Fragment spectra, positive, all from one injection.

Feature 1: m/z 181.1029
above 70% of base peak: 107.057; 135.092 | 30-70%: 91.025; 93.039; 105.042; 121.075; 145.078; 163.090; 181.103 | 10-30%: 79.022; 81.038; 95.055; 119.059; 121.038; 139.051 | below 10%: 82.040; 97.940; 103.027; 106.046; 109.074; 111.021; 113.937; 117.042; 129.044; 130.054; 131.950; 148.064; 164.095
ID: Formula: undetermined. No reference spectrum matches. It comes off at 0.6 min.

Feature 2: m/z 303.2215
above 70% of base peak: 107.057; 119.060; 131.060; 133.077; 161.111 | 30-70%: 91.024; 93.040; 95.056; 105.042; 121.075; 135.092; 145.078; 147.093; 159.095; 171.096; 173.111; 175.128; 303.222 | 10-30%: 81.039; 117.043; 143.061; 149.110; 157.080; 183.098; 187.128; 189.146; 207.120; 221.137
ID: Formula: undetermined. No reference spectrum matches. It comes off at 4.1 min.

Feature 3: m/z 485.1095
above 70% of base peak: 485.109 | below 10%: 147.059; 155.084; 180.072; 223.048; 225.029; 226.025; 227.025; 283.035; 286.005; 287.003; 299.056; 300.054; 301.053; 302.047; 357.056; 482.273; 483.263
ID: Likely siloxane background ion. A better scan would help confirm this. Estimated probability 0.92. It comes off at 4.2 min.

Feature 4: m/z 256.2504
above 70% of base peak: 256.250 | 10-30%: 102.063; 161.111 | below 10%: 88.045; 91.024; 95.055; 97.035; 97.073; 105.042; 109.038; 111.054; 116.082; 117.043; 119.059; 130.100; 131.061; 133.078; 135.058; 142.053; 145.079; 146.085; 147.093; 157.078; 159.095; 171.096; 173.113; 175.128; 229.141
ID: Formula: undetermined. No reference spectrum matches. It comes off at 4.2 min.

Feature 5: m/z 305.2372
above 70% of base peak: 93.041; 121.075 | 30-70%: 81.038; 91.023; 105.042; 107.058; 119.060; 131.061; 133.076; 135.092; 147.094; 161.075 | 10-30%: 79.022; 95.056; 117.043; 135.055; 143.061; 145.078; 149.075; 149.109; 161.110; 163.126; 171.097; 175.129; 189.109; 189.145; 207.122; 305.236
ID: Formula: undetermined. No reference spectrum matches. It comes off at 4.5 min.

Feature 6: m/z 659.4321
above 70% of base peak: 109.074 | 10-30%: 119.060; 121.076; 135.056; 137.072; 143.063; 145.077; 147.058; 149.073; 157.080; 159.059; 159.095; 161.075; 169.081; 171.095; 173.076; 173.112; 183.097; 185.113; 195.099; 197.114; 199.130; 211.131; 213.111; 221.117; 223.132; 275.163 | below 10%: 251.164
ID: Composition C42H59O6+; not identified further. Another ion of the same compound would help confirm this. Much of the strong signal is not assigned to this ion. It comes off at 4.6 min.

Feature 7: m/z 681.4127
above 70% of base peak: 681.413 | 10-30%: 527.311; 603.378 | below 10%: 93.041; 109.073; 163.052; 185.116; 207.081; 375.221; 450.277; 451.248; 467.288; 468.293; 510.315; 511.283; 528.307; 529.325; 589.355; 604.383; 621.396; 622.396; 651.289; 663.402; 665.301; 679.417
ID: Likely Fucoxanthin, CC(=O)OC1CC(C)(C)C(=C=CC(C)=CC=CC(C)=CC=CC=C(C)C=CC=C(C)C(=O)CC23OC2(C)CC(O)CC3(C)C)C(C)(O)C1 (C42H58O6, [M+Na]+). It comes off at 4.7 min.

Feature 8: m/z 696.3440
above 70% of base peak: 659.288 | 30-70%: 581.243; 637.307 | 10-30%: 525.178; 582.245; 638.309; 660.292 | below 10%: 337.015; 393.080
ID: Formula: undetermined. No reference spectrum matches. It comes off at 4.9 min.

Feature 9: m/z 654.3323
above 70% of base peak: 581.243 [C29H43O8P2+ loss of C4H11N] | 30-70%: 582.245; 637.303 [C33H51O8P2+ loss of NH3] | 10-30%: 337.014; 393.082; 525.179 [C25H35O8P2+]; 638.309 | below 10%: 526.187
ID: Ion formula probably C33H54NO8P2+. The call may need more than this one scan. Estimated probability 0.63. It comes off at 4.9 min.
Ranked candidates for C33H50O8P2 [M+NH4]+: CC(C)(C)c1ccc(OP2(=O)OCC3(CO2)COP(=O)(Oc2ccc(C(C)(C)C)cc2C(C)(C)C)OC3)c(C(C)(C)C)c1 30% | something else 70%

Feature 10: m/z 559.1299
above 70% of base peak: 559.129 [precursor] | below 10%: 73.013; 207.013; 223.047; 224.048; 225.041; 226.030; 227.025; 266.988; 267.987; 268.980; 281.041; 283.038; 284.032; 284.997; 285.999 [C11H6ClN3NaO3+]; 286.997; 299.052; 300.051; 301.048; 302.049; 355.062; 356.064; 357.060; 358.059; 359.058; 361.019; 373.095
ID: Ion formula probably C26H25ClN6NaO3S+. A better scan would help confirm this. Estimated probability 0.74. It comes off at 5.0 min.
Ranked candidates for C26H25ClN6O3S [M+Na]+: N#CCCN(C1CCCC1)S(=O)(=O)c1ccc(Nc2ncc3c(n2)-c2ccc(Cl)cc2NC(=O)C3)cc1 8% | [C-]#[N+]CCN(C1CCCC1)S(=O)(=O)c1ccc(Nc2ncc3c(n2)-c2ccc(Cl)cc2NC(=O)C3)cc1 3% | something else 89%

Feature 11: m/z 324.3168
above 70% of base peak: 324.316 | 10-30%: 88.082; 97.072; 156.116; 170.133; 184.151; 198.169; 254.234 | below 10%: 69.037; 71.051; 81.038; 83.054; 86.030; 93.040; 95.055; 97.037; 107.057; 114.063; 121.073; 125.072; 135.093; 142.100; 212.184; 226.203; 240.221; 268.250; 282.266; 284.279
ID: Formula: undetermined. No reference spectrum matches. It comes off at 5.1 min.

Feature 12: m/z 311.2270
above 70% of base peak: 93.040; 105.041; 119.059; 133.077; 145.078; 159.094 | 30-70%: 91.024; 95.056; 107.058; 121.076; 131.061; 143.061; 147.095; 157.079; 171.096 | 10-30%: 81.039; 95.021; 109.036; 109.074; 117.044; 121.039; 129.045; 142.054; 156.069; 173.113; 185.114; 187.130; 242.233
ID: Low-mass fragments fit 121.076 C7H9N2+. Formula: undetermined. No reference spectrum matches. It comes off at 5.3 min.

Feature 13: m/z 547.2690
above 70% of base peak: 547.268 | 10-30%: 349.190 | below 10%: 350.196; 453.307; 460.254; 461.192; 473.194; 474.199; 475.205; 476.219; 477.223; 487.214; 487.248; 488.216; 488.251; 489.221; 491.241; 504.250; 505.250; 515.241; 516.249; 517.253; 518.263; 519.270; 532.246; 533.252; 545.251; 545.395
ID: Ion formula probably C31H40NaO7+. A better scan would help confirm this. It comes off at 5.8 min.

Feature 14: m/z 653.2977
above 70% of base peak: 579.260 [C34H35N4O5+ loss of C3H6O2]; 653.295 [precursor] | 30-70%: 535.268; 580.262 | 10-30%: 465.224; 480.249 [C27H34N3O5+]; 503.241 [C29H33N3O5+•]; 536.272; 594.283; 595.286; 621.269 [C36H37N4O6+ loss of CH4O]; 651.408 | below 10%: 479.238; 481.250; 504.245 [C36H30N3+]; 561.247; 581.262; 593.275 [C35H37N4O5+ loss of C2H4O2]; 622.271; 633.302; 651.316
ID: Ion C37H41N4O7+, likely [M+H]+ of C37H40N4O7; structure open. Estimated probability 0.77. It comes off at 5.9 min.
Ranked candidates for C37H40N4O7 [M+H]+: C=Cc1c2[nH]c(c1C)C=C1N=C(C(=C(O)C(=O)OC)C3=NC(=CC4=NC(=C2)C(C)=C4CC)C(C)=C3C(=O)OC)C(CCC(=O)OC)C1C 13% | something else 87%

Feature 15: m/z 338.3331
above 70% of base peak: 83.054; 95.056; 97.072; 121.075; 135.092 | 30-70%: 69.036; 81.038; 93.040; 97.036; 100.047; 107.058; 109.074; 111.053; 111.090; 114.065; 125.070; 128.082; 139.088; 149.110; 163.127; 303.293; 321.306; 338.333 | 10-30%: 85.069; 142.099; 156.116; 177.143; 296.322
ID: Neutral losses: NH3 to 321.306, C2H2O to 296.322. Formula: undetermined. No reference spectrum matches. It comes off at 5.9 min.

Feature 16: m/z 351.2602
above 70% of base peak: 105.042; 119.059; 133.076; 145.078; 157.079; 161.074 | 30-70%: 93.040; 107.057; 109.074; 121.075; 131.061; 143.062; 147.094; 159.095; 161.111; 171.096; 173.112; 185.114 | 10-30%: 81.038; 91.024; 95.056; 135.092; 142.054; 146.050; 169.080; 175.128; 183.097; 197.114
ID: Low-mass fragments fit 135.092 C8H11N2+, 133.076 C8H9N2+, 131.061 C8H7N2+. Formula: undetermined. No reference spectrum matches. It comes off at 5.9 min.

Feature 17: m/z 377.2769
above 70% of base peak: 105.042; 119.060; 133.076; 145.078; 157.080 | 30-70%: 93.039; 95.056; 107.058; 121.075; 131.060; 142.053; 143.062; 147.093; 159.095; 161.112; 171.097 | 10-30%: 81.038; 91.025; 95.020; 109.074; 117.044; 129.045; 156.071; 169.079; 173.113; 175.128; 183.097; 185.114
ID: Low-mass fragments fit 133.076 C8H9N2+, 131.060 C8H7N2+, 129.045 C8H5N2+. Formula: undetermined. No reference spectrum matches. It comes off at 6.1 min.

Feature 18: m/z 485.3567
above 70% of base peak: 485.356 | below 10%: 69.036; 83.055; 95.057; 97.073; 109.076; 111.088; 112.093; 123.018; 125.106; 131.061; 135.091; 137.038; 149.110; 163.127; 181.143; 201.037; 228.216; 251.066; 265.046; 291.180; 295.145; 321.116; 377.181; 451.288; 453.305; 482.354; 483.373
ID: Low-mass fragments fit 135.091 C8H11N2+, 131.061 C8H7N2+, 109.076 C6H9N2+. Formula: undetermined. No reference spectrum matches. It comes off at 6.1 min.

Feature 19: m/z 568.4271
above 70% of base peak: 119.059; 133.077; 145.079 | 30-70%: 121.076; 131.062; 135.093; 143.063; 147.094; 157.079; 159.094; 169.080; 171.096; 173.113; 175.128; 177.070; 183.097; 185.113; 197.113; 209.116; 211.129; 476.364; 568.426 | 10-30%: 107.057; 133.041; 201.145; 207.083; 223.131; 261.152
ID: Low-mass fragments fit 133.077 C8H9N2+, 121.076 C7H9N2+. Formula: undetermined. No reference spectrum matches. It comes off at 6.2 min.

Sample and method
Organism: Moorena bouillonii
Acquired on: impact HD
This injection: extract: dichloromethane-methanol (2:1); material: cyanobacterial biomass; shrimp association: nonshrimp; setting: Solomon Islands
Project: Moorena bouillonii extracts
MassIVE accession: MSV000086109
